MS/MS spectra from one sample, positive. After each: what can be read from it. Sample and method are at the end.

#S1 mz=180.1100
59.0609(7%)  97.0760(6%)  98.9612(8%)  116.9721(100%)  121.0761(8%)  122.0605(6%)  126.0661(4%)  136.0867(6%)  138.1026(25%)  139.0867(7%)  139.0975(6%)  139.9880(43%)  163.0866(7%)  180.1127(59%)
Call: Fragments with one fitting formula: 139.0975 C6H11N4+, 138.1026 C7H12N3+, 136.0867 C7H10N3+, 97.0760 C5H9N2+, 59.0609 C2H7N2+. Retention time: 7.4 min.

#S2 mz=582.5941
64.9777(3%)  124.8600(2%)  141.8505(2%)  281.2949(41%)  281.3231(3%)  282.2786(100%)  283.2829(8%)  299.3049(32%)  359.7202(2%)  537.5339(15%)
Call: [M+NH4]+ of C36H72N2O2; a weak lead is N-[2-(hexadecanoylamino)ethyl]octadecanamide, CCCCCCCCCCCCCCCCCC(=O)NCCNC(=O)CCCCCCCCCCCCCCC or something close to it. Retention time: 7.4 min.
Ranked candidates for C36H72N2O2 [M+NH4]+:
- N-[2-(hexadecanoylamino)ethyl]octadecanamide, CCCCCCCCCCCCCCCCCC(=O)NCCNC(=O)CCCCCCCCCCCCCCC: 0.38
- something else: 0.62
Annotated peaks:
- 281.2949 = C18H37N2+
- 282.2786 = C18H36NO+

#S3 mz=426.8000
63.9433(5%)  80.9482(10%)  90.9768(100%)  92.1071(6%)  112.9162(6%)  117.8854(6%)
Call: Reads as inorganic or metal-containing ion. Retention time: 7.4 min.

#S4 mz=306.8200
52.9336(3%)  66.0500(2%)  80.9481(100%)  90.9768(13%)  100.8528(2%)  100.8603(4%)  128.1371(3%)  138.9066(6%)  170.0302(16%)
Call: Reads as inorganic or metal-containing ion. Retention time: 7.5 min.

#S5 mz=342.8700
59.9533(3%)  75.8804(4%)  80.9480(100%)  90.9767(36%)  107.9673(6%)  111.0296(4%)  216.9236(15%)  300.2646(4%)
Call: Reads as inorganic or metal-containing ion. Retention time: 7.6 min.

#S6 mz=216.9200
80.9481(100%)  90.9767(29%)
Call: Reads as inorganic or metal-containing ion. A better scan would help confirm this. Retention time: 7.8 min.

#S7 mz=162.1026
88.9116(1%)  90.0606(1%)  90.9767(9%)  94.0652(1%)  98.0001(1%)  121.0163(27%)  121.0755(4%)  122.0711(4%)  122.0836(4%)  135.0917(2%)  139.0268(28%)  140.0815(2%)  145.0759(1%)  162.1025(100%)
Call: Ion formula probably C9H12N3+. This spectrum alone may not be enough to confirm it. Retention time: 7.9 min.

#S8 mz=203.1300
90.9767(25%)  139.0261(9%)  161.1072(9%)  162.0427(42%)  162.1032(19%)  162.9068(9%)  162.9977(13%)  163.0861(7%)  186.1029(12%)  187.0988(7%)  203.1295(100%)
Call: Neutral losses: NH3 to 186.1029. Fragments with one fitting formula: 161.1072 C10H13N2+. Retention time: 7.9 min.

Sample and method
MS platform: Q Exactive
Preparation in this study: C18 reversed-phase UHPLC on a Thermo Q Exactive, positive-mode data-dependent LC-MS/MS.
Run type: standard
Material: standard mix
Method: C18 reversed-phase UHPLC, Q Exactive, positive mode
Title: EMP 500 Metabolomics
